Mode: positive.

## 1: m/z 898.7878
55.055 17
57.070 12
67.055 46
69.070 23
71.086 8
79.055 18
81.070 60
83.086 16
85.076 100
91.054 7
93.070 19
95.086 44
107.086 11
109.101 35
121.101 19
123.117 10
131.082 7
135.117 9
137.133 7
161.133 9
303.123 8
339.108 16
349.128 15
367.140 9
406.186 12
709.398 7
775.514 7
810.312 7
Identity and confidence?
Ion formula probably C57H104NO6+. Estimated probability 0.57. Observed at 7.5 min.
Peak formulas, by exact mass: 303.123: C17H19O5+; 161.133: C12H17+; 137.133: C10H17+; 135.117: C10H15+; 123.117: C9H15+; 121.101: C9H13+; 109.101: C8H13+; 107.086: C8H11+; 95.086: C7H11+; 93.070: C7H9+; 91.054: C7H7+; 83.086: C6H11+; 81.070: C6H9+; 79.055: C6H7+; 71.086: C5H11+; 69.070: C5H9+; 67.055: C5H7+; 57.070: C4H9+; 55.055: C4H7+

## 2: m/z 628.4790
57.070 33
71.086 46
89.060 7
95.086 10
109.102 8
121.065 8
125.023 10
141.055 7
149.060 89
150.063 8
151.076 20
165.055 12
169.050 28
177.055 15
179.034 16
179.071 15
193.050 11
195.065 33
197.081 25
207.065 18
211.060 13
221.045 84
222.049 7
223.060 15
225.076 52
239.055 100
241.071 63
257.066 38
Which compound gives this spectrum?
Low-mass fragments fit 169.050 C8H9O4+, 141.055 C7H9O3+, 125.023 C6H5O3+, 121.065 C8H9O+, 109.102 C8H13+, 95.086 C7H11+, 89.060 C4H9O2+, 71.086 C5H11+, 57.070 C4H9+. Observed at 7.5 min.

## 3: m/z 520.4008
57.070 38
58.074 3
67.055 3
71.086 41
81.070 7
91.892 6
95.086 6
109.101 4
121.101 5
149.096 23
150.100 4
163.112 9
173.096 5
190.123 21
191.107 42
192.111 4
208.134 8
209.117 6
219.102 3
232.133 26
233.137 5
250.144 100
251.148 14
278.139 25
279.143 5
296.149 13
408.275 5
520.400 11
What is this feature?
Ion formula probably C31H54NO5+. Estimated probability 0.53. Observed at 7.5 min.
Peak formulas, by exact mass: 520.400: C31H54NO5+ (precursor); 408.275: C23H38NO5+; 296.149: C15H22NO5+; 278.139: C15H20NO4+; 250.144: C14H20NO3+; 232.133: C14H18NO2+; 209.117: C12H17O3+; 208.134: C12H18NO2+; 191.107: C12H15O2+; 190.123: C12H16NO+; 173.096: C12H13O+; 163.112: C11H15O+; 149.096: C10H13O+; 121.101: C9H13+; 95.086: C7H11+; 81.070: C6H9+; 71.086: C5H11+; 57.070: C4H9+

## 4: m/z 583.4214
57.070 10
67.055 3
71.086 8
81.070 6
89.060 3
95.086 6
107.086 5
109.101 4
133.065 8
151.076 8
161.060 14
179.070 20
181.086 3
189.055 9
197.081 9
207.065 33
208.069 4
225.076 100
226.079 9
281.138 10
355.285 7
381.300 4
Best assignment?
Low-mass fragments fit 151.076 C9H11O2+, 107.086 C8H11+, 95.086 C7H11+, 81.070 C6H9+, 71.086 C5H11+, 57.070 C4H9+. Observed at 7.5 min.

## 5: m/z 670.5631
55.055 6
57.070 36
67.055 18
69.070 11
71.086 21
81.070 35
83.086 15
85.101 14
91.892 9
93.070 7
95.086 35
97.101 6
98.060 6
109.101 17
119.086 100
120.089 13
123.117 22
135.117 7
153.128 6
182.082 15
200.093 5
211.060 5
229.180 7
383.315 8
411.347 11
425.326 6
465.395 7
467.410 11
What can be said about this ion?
Ion formula probably C39H76NO7+. Observed at 7.5 min.
Peak formulas, by exact mass: 467.410: C29H55O4+; 465.395: C29H53O4+; 425.326: C25H45O5+; 411.347: C25H47O4+; 383.315: C23H43O4+; 229.180: C13H25O3+; 211.060: C10H11O5+; 200.093: C9H14NO4+; 182.082: C9H12NO3+; 153.128: C10H17O+; 135.117: C10H15+; 123.117: C9H15+; 119.086: C9H11+; 109.101: C8H13+; 97.101: C7H13+; 95.086: C7H11+; 93.070: C7H9+; 85.101: C6H13+; 83.086: C6H11+; 81.070: C6H9+; 71.086: C5H11+; 69.070: C5H9+; 67.055: C5H7+; 57.070: C4H9+; 55.055: C4H7+

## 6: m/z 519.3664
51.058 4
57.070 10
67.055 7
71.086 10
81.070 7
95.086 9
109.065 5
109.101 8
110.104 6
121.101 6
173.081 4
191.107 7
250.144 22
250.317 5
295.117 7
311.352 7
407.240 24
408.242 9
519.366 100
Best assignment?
Low-mass fragments fit 173.081 C8H13O4+, 121.101 C9H13+, 109.101 C8H13+, 109.065 C7H9O+, 95.086 C7H11+, 81.070 C6H9+, 71.086 C5H11+, 67.055 C5H7+, 57.070 C4H9+. Observed at 7.5 min.

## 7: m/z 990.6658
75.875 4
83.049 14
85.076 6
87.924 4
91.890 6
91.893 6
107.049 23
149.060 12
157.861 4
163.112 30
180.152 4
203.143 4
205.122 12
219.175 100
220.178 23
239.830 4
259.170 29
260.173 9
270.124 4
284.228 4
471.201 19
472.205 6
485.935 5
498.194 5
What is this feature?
Ion formula probably C59H92NO11+. Estimated probability 0.61. Observed at 7.5 min.
Peak formulas, by exact mass: 471.201: C26H31O8+; 259.170: C17H23O2+; 219.175: C15H23O+; 205.122: C13H17O2+; 203.143: C14H19O+; 163.112: C11H15O+; 149.060: C9H9O2+; 107.049: C7H7O+; 83.049: C5H7O+
Ranked candidates for C59H88O11 [M+NH4]+: 41% CCC(=O)OCC(COC(=O)CCc1cc(C(C)(C)C)c(O)c(C(C)(C)C)c1)(COC(=O)CCc1cc(C(C)(C)C)c(O)c(C(C)(C)C)c1)COC(=O)CCc1cc(C(C)(C)C)c(O)c(C(C)(C)C)c1; 59% none of these

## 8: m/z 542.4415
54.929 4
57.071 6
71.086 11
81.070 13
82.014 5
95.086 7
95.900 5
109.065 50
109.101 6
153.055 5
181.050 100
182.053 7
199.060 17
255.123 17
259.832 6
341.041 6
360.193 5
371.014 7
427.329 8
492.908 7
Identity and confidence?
Low-mass fragments fit 109.101 C8H13+, 109.065 C7H9O+, 95.086 C7H11+, 81.070 C6H9+, 71.086 C5H11+, 57.071 C4H9+. Observed at 7.6 min.

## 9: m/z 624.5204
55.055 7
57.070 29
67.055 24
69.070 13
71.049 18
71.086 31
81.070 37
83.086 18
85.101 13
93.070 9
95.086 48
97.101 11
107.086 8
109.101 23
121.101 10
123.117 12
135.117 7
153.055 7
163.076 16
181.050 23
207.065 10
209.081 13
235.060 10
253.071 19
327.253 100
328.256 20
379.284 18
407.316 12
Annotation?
Ion formula probably C37H70NO6+. Observed at 7.6 min.
Peak formulas, by exact mass: 407.316: C25H43O4+; 379.284: C23H39O4+; 327.253: C19H35O4+; 209.081: C11H13O4+; 207.065: C11H11O4+; 181.050: C9H9O4+; 163.076: C10H11O2+; 153.055: C8H9O3+; 135.117: C10H15+; 123.117: C9H15+; 121.101: C9H13+; 109.101: C8H13+; 107.086: C8H11+; 97.101: C7H13+; 95.086: C7H11+; 93.070: C7H9+; 85.101: C6H13+; 83.086: C6H11+; 81.070: C6H9+; 71.086: C5H11+; 71.049: C4H7O+; 69.070: C5H9+; 67.055: C5H7+; 57.070: C4H9+; 55.055: C4H7+

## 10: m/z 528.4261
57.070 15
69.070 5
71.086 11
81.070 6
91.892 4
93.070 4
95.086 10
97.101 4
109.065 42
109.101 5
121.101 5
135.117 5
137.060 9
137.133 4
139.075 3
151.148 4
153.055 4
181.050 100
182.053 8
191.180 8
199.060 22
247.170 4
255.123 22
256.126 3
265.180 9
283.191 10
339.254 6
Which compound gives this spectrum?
Low-mass fragments fit 137.060 C8H9O2+, 135.117 C10H15+, 109.101 C8H13+, 109.065 C7H9O+, 95.086 C7H11+, 81.070 C6H9+, 71.086 C5H11+, 69.070 C5H9+, 57.070 C4H9+. Observed at 7.6 min.

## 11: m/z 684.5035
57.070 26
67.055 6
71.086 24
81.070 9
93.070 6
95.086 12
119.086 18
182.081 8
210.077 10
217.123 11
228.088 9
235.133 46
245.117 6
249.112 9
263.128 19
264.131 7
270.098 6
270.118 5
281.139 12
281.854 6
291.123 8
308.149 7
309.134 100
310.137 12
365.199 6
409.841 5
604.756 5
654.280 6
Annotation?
Low-mass fragments fit 119.086 C9H11+, 95.086 C7H11+, 93.070 C7H9+, 81.070 C6H9+, 71.086 C5H11+, 67.055 C5H7+, 57.070 C4H9+. Ranked ion formulas (unconfirmed): C38H70NO9+, score 0.19. Observed at 7.6 min.

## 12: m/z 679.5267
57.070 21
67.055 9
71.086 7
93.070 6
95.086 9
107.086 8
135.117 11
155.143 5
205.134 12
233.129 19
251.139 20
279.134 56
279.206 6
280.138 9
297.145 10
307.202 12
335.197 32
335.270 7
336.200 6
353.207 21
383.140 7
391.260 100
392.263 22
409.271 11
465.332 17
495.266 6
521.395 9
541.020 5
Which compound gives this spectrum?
Low-mass fragments fit 135.117 C10H15+, 107.086 C8H11+, 95.086 C7H11+, 93.070 C7H9+, 71.086 C5H11+, 67.055 C5H7+, 57.070 C4H9+. Ranked ion formulas (unconfirmed): C39H71N2O7+, score 0.50. Observed at 7.6 min.

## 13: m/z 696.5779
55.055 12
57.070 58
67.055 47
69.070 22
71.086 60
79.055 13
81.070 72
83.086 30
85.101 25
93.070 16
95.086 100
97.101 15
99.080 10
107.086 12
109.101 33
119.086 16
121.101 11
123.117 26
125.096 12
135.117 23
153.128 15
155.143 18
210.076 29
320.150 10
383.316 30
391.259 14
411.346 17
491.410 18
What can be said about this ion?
Ion formula probably C41H78NO7+. Estimated probability 0.56. Observed at 7.6 min.
Peak formulas, by exact mass: 491.410: C31H55O4+; 411.346: C25H47O4+; 383.316: C23H43O4+; 210.076: C10H12NO4+; 155.143: C10H19O+; 153.128: C10H17O+; 135.117: C10H15+; 125.096: C8H13O+; 123.117: C9H15+; 121.101: C9H13+; 119.086: C9H11+; 109.101: C8H13+; 107.086: C8H11+; 99.080: C6H11O+; 97.101: C7H13+; 95.086: C7H11+; 93.070: C7H9+; 85.101: C6H13+; 83.086: C6H11+; 81.070: C6H9+; 79.055: C6H7+; 71.086: C5H11+; 69.070: C5H9+; 67.055: C5H7+; 57.070: C4H9+; 55.055: C4H7+

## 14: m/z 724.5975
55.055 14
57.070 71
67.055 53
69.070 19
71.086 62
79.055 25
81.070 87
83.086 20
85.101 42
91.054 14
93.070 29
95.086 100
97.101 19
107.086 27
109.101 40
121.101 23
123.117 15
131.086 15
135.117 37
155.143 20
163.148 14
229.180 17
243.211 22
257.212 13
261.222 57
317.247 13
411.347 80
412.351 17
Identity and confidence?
Low-mass fragments fit 163.148 C12H19+, 155.143 C10H19O+, 135.117 C10H15+, 131.086 C10H11+, 123.117 C9H15+, 121.101 C9H13+, 109.101 C8H13+, 107.086 C8H11+, 97.101 C7H13+, 95.086 C7H11+, 93.070 C7H9+, 91.054 C7H7+, 85.101 C6H13+, 83.086 C6H11+, 81.070 C6H9+, 79.055 C6H7+, 71.086 C5H11+, 69.070 C5H9+, 67.055 C5H7+, 57.070 C4H9+, 55.055 C4H7+. Observed at 7.6 min.

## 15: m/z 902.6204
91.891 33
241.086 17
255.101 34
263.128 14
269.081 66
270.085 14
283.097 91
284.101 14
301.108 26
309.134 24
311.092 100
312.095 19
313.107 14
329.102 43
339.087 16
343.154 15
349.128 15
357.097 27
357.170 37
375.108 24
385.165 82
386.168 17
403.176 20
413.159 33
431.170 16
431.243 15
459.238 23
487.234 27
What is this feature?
No confident match or formula. Observed at 7.6 min.

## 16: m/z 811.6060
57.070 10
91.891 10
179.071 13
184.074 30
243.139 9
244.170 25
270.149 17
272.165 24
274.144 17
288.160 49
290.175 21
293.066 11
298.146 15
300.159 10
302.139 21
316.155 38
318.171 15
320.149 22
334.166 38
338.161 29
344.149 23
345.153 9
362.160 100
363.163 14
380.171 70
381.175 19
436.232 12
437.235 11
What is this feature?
Low-mass fragments fit 57.070 C4H9+. Observed at 7.7 min.

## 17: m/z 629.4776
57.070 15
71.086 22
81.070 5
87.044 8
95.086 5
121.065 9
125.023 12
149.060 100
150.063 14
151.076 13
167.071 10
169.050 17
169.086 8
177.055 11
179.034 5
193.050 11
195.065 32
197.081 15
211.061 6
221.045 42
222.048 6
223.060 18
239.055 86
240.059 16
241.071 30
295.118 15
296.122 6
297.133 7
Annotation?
Ranked ion formulas (unconfirmed): C39H65O6+, score 0.86. If C39H65O6+: fragment formulas: 297.133 C15H21O6+, 295.118 C15H19O6+, 241.071 C11H13O6+, 239.055 C11H11O6+, 223.060 C11H11O5+, 221.045 C11H9O5+, 211.061 C10H11O5+, 197.081 C10H13O4+, 195.065 C10H11O4+, 193.050 C10H9O4+, 179.034 C9H7O4+, 177.055 C10H9O3+, 169.086 C9H13O3+, 169.050 C8H9O4+, 167.071 C9H11O3+, 151.076 C9H11O2+, 149.060 C9H9O2+, 125.023 C6H5O3+, 121.065 C8H9O+, 95.086 C7H11+, 87.044 C4H7O2+, 81.070 C6H9+, 71.086 C5H11+, 57.070 C4H9+. Observed at 7.7 min.

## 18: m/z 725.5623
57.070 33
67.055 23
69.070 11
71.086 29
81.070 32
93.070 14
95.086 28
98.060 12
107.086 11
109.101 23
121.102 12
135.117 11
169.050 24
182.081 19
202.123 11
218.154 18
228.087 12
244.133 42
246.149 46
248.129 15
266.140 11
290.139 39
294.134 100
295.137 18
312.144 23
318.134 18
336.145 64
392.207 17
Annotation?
Low-mass fragments fit 135.117 C10H15+, 121.102 C9H13+, 109.101 C8H13+, 107.086 C8H11+, 98.060 C5H8NO+, 95.086 C7H11+, 93.070 C7H9+, 81.070 C6H9+, 71.086 C5H11+, 69.070 C5H9+, 67.055 C5H7+, 57.070 C4H9+. Ranked ion formulas (unconfirmed): C41H78N2O6P+, score 0.10. Observed at 7.8 min.

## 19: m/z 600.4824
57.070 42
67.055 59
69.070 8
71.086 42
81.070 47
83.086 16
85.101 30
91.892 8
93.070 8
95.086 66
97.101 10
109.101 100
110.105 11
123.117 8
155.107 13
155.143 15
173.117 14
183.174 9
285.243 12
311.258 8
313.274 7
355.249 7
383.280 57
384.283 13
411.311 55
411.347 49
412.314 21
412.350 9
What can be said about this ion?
Ion formula probably C34H66NO7+. Observed at 7.8 min.
Peak formulas, by exact mass: 411.347: C25H47O4+; 411.311: C24H43O5+; 383.280: C22H39O5+; 355.249: C20H35O5+; 313.274: C19H37O3+; 311.258: C19H35O3+; 285.243: C17H33O3+; 183.174: C12H23O+; 173.117: C9H17O3+; 155.143: C10H19O+; 155.107: C9H15O2+; 123.117: C9H15+; 109.101: C8H13+; 97.101: C7H13+; 95.086: C7H11+; 93.070: C7H9+; 85.101: C6H13+; 83.086: C6H11+; 81.070: C6H9+; 71.086: C5H11+; 69.070: C5H9+; 67.055: C5H7+; 57.070: C4H9+

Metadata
Organism or sample type: Mus musculus
Acquired on: Q Exactive
Study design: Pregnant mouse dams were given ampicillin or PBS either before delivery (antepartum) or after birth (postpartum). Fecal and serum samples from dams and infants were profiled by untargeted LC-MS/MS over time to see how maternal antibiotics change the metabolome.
Method: C18 positive mode DDA Q Exactive
Study: Maternal Infant Mouse Antibiotics
